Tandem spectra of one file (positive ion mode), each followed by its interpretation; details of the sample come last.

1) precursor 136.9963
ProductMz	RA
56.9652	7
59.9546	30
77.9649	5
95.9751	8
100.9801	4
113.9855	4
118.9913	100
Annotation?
Likely inorganic or metal-containing ion. Elutes at 15 s.

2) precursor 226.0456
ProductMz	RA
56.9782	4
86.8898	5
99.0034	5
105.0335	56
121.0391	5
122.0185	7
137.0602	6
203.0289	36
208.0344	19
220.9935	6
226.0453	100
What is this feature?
[M+H]+ of C8H7N3O5; best candidate, uncertain: Zoalene, Cc1c(C(N)=O)cc([N+](=O)[O-])cc1[N+](=O)[O-]. Elutes at 179 s.
Assigned peaks: m/z 105.0335 C7H5O+; m/z 121.0391 C6H5N2O+; m/z 208.0344 C8H6N3O4+ loss of H2O; m/z 226.0453 precursor
Candidates for C8H7N3O5 [M+H]+, with the chance of each: 0.62 Zoalene, Cc1c(C(N)=O)cc([N+](=O)[O-])cc1[N+](=O)[O-]; 0.38 other

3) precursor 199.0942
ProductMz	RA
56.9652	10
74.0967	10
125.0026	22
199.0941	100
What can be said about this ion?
The ion is C8H16NaO4+. This ion alone may not settle the call. Elutes at 188 s.

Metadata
Source given for the study: environmental samples
Mass spectrometer: Q Exactive
Method: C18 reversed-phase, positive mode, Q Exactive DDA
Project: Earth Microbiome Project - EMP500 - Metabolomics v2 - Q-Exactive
